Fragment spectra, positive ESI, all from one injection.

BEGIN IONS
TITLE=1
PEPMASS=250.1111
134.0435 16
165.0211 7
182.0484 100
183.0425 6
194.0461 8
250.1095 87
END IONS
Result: Mass differences fit C5H8 to 182.0484. Tentative formulas, best first: C10H20NO4S+ 0.17. It comes off at 239 s.

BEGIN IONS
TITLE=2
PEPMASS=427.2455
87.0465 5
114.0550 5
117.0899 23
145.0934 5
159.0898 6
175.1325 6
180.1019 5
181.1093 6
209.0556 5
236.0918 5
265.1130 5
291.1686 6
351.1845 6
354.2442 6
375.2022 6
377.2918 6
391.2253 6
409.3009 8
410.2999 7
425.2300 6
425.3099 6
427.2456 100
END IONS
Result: Tentative composition C24H36NaO5+. A better scan would help confirm this. It comes off at 240 s.

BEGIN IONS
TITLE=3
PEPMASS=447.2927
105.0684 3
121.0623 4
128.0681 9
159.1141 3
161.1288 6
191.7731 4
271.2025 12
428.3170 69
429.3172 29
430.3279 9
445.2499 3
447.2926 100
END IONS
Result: Tentative composition C21H44NaO8+. This ion alone may not settle the call. It comes off at 240 s.

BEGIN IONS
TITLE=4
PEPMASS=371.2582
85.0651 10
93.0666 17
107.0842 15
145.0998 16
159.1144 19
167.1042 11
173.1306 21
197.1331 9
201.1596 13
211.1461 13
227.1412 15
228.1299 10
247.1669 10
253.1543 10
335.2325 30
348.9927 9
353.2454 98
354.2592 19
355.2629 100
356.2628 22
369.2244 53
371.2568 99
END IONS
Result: The ion is C24H35O3+. It comes off at 241 s.

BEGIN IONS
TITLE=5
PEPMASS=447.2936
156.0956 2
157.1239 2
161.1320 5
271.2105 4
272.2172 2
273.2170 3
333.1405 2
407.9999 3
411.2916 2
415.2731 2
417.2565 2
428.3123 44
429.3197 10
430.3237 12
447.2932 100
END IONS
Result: Tentative composition C21H44NaO8+. This ion alone may not settle the call. It comes off at 241 s.

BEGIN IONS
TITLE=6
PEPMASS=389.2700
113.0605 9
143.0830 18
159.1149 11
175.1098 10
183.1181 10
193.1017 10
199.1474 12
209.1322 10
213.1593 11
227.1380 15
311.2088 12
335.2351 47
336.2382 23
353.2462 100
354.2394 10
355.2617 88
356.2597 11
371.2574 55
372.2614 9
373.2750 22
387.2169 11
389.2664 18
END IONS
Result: The ion is C24H37O4+. Possibly formed in the source. It comes off at 241 s.

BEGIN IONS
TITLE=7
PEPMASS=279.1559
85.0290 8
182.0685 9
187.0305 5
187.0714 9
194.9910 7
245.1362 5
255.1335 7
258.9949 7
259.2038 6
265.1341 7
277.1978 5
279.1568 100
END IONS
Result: Tentative composition C14H24NaO4+. This ion alone may not settle the call. It comes off at 242 s.

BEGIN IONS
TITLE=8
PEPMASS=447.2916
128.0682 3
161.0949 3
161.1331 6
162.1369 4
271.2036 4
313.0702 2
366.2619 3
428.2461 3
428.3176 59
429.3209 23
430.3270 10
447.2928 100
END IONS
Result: Tentative composition C21H44NaO8+. This ion alone may not settle the call. It comes off at 243 s.

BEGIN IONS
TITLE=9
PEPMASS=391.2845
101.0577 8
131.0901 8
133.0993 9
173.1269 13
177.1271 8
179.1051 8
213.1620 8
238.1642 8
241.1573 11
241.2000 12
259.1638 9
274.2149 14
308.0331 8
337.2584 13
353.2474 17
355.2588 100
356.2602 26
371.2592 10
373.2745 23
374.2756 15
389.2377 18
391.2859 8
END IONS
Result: The ion is C24H39O4+. It comes off at 243 s.

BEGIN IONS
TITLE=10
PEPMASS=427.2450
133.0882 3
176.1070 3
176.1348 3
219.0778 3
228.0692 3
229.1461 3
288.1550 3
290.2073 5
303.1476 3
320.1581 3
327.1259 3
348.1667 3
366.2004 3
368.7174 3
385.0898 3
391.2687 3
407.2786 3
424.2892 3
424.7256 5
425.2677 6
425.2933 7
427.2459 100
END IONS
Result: Tentative composition C26H35O5+. A better scan would help confirm this. It comes off at 246 s.

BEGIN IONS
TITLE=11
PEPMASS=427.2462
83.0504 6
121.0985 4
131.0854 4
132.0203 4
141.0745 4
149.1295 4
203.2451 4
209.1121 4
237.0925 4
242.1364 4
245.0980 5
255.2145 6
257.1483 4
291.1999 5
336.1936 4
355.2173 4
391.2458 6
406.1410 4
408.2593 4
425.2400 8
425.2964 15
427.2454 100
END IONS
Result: Tentative composition C26H35O5+. A better scan would help confirm this. It comes off at 247 s.

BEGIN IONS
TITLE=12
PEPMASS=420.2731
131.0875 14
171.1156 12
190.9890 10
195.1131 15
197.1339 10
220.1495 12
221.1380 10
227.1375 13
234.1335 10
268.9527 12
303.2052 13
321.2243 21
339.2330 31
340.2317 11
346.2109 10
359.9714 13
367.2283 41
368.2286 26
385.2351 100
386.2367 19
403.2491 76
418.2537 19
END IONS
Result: Likely formula C24H34O5 ([M+NH4]+, ion C24H38NO5+). Confidence 0.85. It comes off at 250 s.
Candidates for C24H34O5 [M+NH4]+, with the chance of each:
Dehydrocholic acid, CC(CCC(=O)O)C1CCC2C3C(=O)CC4CC(=O)CCC4(C)C3CC(=O)C12C (0.26)
CC(CCC(=O)O)C1CCC2C3CC(=O)C4CC(=O)CCC4(C)C3CC(=O)C12C (0.04)
none of these (0.70)
Peak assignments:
403.2491 C24H35O5+ (NH3 lost)
385.2351 C24H33O4+ (H2O + NH3 lost)
367.2283 C24H31O3+ (2 H2O + NH3 lost)
339.2330 C23H31O2+ (CH7NO3 lost)
234.1335 C10H20NO5+ (C14H18 lost)
171.1156 C13H15+

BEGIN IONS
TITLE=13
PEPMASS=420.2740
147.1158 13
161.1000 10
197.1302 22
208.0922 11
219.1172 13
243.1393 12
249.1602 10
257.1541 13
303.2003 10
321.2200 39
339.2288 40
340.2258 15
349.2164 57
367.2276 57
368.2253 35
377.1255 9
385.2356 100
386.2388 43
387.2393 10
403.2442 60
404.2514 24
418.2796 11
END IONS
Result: Likely formula C24H34O5 ([M+NH4]+, ion C24H38NO5+). Confidence 0.86. It comes off at 251 s.
Peak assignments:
385.2356 C24H33O4+ (H2O + NH3 lost)
367.2276 C24H31O3+ (2 H2O + NH3 lost)
349.2164 C24H29O2+ (H9NO3 lost)
340.2258 C22H30NO2+ (C2H8O3 lost)
321.2200 C23H29O+ (CH9NO4 lost)
257.1541 C17H21O2+ (C7H17NO3 lost)
219.1172 C17H15+
147.1158 C11H15+

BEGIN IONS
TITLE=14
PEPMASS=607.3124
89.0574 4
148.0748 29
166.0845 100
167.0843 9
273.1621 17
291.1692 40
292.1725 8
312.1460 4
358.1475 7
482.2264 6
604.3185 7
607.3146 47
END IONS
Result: Tentative composition C33H43N4O7+. Class: Tetrapyrroles and derivatives. Confidence 0.88. It comes off at 252 s.
Peak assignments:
607.3146 precursor
482.2264 C26H32N3O6+ (C7H11NO lost)
291.1692 C16H23N2O3+
273.1621 C21H21+
167.0843 C13H11+
166.0845 C7H10N4O+•
148.0748 C9H10NO+

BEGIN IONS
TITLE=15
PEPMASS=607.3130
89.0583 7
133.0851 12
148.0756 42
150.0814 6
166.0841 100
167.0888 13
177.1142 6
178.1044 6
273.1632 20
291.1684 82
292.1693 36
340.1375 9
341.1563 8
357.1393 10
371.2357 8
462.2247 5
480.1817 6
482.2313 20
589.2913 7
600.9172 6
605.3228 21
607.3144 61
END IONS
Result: Tentative composition C33H43N4O7+. Class: Tetrapyrroles and derivatives. A better scan would help confirm this. Confidence 0.87. It comes off at 252 s.
Peak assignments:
607.3144 precursor
482.2313 C31H32NO4+ (C2H11N3O3 lost)
371.2357 C27H31O+
357.1393 C14H21N4O7+
340.1375 C16H22NO7+
291.1684 C16H23N2O3+
273.1632 C21H21+
148.0756 C9H10NO+

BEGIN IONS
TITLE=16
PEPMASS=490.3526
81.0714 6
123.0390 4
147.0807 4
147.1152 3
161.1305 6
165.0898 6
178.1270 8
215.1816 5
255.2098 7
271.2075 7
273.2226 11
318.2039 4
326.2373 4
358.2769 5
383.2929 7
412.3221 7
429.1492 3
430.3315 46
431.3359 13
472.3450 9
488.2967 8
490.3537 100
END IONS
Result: The ion is C29H48NO5+. It comes off at 252 s.

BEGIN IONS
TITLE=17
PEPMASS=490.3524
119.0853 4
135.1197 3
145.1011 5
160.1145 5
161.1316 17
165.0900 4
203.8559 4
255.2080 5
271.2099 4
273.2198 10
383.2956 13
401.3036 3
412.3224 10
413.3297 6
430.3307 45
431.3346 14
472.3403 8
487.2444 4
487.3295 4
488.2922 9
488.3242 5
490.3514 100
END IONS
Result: Likely formula C29H47NO5 ([M+H]+, ion C29H48NO5+). Confidence 0.85. It comes off at 253 s.
Candidates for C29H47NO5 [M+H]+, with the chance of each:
CC(=O)OC1CC(CO)CNC12OC1CC3C4CCC5CC(O)CCC5(C)C4CCC3(C)C1C2C (in silico) (0.15)
CC(=O)OC1CCC2(C)C(CCC3C2CCC2(C)C3CC3OC4(NCC(CO)CC4O)C(C)C32)C1 (in silico) (0.03)
none of these (0.82)
Peak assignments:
490.3514 precursor
472.3403 C29H46NO4+ (H2O lost)
430.3307 C27H44NO3+ (C2H4O2 lost)
413.3297 C27H43NO2+•
412.3224 C27H42NO2+ (C2H6O3 lost)
401.3036 C26H41O3+ (C3H7NO2 lost)
383.2956 C26H39O2+ (C3H9NO3 lost)
273.2198 C19H29O+
165.0900 C10H13O2+
161.1316 C12H17+
145.1011 C11H13+
119.0853 C9H11+

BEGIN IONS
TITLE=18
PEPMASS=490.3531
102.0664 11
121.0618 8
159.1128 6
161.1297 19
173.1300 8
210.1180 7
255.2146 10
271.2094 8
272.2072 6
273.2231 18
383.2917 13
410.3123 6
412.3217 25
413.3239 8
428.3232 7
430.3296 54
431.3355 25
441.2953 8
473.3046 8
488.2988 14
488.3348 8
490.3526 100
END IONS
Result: The ion is C29H48NO5+. It comes off at 255 s.

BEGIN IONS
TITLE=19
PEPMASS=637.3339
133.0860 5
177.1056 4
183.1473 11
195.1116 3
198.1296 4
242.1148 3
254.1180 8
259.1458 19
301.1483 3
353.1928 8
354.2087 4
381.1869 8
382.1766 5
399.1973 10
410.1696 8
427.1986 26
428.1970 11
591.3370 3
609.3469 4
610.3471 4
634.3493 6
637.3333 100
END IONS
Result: Low-mass fragments fit 133.0860 C6H13O3+. Often a marker: 133.0860 (polyethylene glycol unit); isomers are possible. It comes off at 255 s.

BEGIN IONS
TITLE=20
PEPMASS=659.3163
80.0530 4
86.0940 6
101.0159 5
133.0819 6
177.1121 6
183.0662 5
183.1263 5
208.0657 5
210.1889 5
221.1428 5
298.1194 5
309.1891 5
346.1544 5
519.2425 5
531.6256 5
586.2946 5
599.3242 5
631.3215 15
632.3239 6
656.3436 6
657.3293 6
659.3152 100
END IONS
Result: Mass differences fit CO to 631.3215. It comes off at 255 s.

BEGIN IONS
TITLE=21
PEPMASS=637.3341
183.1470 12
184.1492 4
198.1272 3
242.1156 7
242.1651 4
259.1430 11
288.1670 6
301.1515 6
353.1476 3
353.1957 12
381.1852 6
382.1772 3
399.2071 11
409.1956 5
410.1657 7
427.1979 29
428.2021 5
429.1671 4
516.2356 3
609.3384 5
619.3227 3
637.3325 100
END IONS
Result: Mass differences fit H2O to 619.3227, CO to 609.3384. It comes off at 256 s.

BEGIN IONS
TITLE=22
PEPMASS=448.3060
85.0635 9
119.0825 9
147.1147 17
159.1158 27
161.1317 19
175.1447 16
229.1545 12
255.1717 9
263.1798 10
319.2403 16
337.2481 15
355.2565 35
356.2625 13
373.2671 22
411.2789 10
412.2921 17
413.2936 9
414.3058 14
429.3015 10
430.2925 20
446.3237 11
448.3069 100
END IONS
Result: The ion is C26H42NO5+. It comes off at 256 s.

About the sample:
Sample origin: Homo sapiens
MS platform: maXis impact HD
This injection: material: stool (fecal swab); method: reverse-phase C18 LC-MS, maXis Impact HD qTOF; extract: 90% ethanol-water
Study: American Gut Phase 1 - Metabolomics
Repository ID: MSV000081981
